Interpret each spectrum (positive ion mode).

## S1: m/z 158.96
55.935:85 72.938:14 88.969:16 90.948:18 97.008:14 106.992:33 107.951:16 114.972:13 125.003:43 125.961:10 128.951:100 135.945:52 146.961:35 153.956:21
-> Likely inorganic or metal-containing ion. Confidence 0.80. tR 1.6 min.

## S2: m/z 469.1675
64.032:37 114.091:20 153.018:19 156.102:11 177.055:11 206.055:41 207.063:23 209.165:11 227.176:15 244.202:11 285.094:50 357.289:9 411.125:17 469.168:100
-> Fragments with one fitting formula: 114.091 C6H12NO+. No formula scored well. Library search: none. tR 1.6 min.

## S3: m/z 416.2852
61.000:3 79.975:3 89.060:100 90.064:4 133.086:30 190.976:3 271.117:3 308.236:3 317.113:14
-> Fragments with one fitting formula: 89.060 C4H9O2+. Often a marker: 89.060 (polyethylene glycol unit); isomers are possible. No formula scored well. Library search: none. tR 1.6 min.

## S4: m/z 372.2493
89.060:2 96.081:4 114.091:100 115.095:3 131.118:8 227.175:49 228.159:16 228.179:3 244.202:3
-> Fragments with one fitting formula: 131.118 C6H15N2O+, 114.091 C6H12NO+. No formula scored well. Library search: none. tR 1.6 min.

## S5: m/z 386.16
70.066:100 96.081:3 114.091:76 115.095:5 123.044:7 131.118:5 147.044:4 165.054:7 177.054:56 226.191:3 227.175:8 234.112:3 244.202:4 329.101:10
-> Fragments with one fitting formula: 131.118 C6H15N2O+, 123.044 C7H7O2+, 114.091 C6H12NO+, 70.066 C4H8N+. Often a marker: 70.066 (proline immonium); isomers are possible. No formula scored well. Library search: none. tR 1.6 min.

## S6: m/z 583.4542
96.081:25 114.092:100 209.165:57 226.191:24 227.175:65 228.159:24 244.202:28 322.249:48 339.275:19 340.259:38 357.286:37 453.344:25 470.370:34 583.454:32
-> Fragments with one fitting formula: 114.092 C6H12NO+, 96.081 C6H10N+. No formula scored well. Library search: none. tR 1.6 min.

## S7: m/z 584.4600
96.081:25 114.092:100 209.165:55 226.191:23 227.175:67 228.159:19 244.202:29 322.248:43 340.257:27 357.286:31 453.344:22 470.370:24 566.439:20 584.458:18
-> Ion formula probably C30H59N6O5+. What was isolated is the M+1 isotope of that ion. Confidence 0.62. tR 1.6 min.

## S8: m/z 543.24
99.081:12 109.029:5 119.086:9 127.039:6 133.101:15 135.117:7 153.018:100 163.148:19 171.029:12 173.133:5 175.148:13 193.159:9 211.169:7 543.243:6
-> Fragments with one fitting formula: 163.148 C12H19+, 127.039 C6H7O3+, 119.086 C9H11+, 99.081 C6H11O+. No formula scored well. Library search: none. tR 1.6 min.

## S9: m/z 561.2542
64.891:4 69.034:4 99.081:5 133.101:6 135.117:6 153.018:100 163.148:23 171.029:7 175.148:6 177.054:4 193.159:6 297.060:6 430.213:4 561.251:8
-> Fragments with one fitting formula: 163.148 C12H19+, 99.081 C6H11O+. No formula scored well. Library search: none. tR 1.6 min.

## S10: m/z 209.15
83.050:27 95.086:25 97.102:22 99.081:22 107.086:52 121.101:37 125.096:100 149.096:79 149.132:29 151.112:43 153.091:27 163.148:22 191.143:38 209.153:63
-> Fragments with one fitting formula: 99.081 C6H11O+, 97.102 C7H13+. No formula scored well. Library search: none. tR 1.6 min.

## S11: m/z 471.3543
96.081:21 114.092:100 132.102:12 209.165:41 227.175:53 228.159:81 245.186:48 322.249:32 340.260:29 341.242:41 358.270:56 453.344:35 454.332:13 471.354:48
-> Fragments with one fitting formula: 132.102 C6H14NO2+, 114.092 C6H12NO+, 96.081 C6H10N+. No formula scored well. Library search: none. tR 1.7 min.

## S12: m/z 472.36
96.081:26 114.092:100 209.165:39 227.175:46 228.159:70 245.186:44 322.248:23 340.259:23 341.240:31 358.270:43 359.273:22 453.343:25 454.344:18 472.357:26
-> Fragments with one fitting formula: 114.092 C6H12NO+, 96.081 C6H10N+. No formula scored well. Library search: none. tR 1.7 min.

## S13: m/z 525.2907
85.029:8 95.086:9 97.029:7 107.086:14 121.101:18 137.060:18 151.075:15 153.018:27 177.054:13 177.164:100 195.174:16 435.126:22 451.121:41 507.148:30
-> Fragments with one fitting formula: 107.086 C8H11+, 97.029 C5H5O2+, 95.086 C7H11+, 85.029 C4H5O2+. No formula scored well. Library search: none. tR 1.7 min.

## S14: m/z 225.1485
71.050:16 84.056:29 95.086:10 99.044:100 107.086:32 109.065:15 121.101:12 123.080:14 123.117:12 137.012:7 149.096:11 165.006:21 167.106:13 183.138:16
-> Fragments with one fitting formula: 149.096 C10H13O+, 123.117 C9H15+, 123.080 C8H11O+, 109.065 C7H9O+, 107.086 C8H11+, 99.044 C5H7O2+, 95.086 C7H11+, 71.050 C4H7O+. No formula scored well. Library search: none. tR 1.7 min.

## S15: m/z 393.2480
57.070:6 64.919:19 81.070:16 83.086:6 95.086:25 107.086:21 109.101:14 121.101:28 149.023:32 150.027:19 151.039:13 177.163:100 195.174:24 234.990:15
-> Fragments with one fitting formula: 109.101 C8H13+, 107.086 C8H11+, 95.086 C7H11+, 83.086 C6H11+, 81.070 C6H9+, 57.070 C4H9+. No formula scored well. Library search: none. tR 1.7 min.

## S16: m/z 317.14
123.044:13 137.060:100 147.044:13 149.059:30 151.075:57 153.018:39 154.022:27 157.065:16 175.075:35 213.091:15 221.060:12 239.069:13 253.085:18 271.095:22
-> Fragments with one fitting formula: 123.044 C7H7O2+. No formula scored well. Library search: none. tR 1.7 min.

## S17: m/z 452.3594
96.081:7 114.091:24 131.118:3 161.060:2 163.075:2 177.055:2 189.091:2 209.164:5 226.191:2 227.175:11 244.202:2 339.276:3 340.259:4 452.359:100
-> Fragments with one fitting formula: 131.118 C6H15N2O+, 114.091 C6H12NO+, 96.081 C6H10N+. No formula scored well. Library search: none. tR 1.7 min.

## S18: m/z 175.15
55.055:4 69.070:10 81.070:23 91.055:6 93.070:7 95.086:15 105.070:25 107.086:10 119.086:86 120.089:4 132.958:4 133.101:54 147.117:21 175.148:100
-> Fragments with one fitting formula: 147.117 C11H15+, 119.086 C9H11+, 107.086 C8H11+, 105.070 C8H9+, 95.086 C7H11+, 93.070 C7H9+, 91.055 C7H7+, 81.070 C6H9+, 69.070 C5H9+. No formula scored well. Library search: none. tR 1.7 min.

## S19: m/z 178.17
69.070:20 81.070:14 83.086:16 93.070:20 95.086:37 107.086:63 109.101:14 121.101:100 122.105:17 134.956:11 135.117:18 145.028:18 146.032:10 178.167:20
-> Fragments with one fitting formula: 109.101 C8H13+, 107.086 C8H11+. No formula scored well. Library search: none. tR 1.8 min.

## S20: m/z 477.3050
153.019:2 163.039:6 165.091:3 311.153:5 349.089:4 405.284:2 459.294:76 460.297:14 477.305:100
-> No formula scored well. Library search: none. tR 1.8 min.

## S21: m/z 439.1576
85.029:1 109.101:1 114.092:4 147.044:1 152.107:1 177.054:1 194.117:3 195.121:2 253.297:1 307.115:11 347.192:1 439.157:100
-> Fragments with one fitting formula: 152.107 C9H14NO+, 114.092 C6H12NO+, 109.101 C8H13+, 85.029 C4H5O2+. No formula scored well. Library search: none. tR 1.8 min.

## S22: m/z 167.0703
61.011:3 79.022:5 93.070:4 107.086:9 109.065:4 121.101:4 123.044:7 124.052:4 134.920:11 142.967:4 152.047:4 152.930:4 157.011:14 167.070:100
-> Fragments with one fitting formula: 123.044 C7H7O2+, 109.065 C7H9O+, 107.086 C8H11+, 93.070 C7H9+. No formula scored well. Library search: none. tR 1.8 min.

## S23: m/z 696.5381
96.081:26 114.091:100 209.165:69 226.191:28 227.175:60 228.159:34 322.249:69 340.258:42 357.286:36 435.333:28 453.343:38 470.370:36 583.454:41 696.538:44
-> Fragments with one fitting formula: 114.091 C6H12NO+, 96.081 C6H10N+. No formula scored well. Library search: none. tR 1.8 min.

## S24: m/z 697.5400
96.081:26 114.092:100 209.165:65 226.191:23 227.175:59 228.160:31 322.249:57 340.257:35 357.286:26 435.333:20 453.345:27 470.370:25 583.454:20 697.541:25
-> Likely formula C36H69N7O6 ([M+H]+, ion C36H70N7O6+). What was isolated is the M+1 isotope of that ion. Confidence 0.74. tR 1.8 min.

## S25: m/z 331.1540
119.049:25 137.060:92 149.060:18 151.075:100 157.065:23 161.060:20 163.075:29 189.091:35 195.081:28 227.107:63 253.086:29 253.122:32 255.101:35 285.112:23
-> No formula scored well. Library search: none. tR 1.8 min.

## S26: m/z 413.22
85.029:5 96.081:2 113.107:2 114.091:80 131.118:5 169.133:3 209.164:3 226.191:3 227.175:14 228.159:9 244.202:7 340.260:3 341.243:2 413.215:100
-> Fragments with one fitting formula: 131.118 C6H15N2O+, 114.091 C6H12NO+, 85.029 C4H5O2+. No formula scored well. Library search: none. tR 1.8 min.

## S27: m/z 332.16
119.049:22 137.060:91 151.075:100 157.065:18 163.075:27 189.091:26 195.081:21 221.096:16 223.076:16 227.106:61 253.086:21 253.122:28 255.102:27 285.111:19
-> Probably not a sample metabolite as such: calcium adduct ion, CaC11H29N2O5Na+. Confidence 0.57. tR 1.8 min.

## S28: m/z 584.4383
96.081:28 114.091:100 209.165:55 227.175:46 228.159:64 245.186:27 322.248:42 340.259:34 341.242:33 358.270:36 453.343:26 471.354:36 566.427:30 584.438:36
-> Fragments with one fitting formula: 114.091 C6H12NO+, 96.081 C6H10N+. No formula scored well. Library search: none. tR 1.9 min.

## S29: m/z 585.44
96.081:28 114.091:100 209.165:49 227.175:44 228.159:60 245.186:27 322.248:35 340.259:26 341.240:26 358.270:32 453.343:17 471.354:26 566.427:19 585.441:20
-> [M+H]+ of C30H57N5O6; best candidate, uncertain: NCCCCCC(=O)NCCCCCC(=O)NCCCCCC(=O)NCCCCCC(=O)NCCCCCC(=O)O. What was isolated is the M+1 isotope of that ion. Confidence 0.58. tR 1.9 min.

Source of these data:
Organism or sample type: Euphorbiaceae
Instrument: Q-Exactive Plus
Preparation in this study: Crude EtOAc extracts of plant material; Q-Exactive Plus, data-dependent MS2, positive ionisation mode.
Sample: material: plant crude extract; setting: New Caledonia; extract: ethyl acetate; method: Q-Exactive Plus, ddMS2, positive mode
Title: New Caledonian Euphorbiaceae part1
Repository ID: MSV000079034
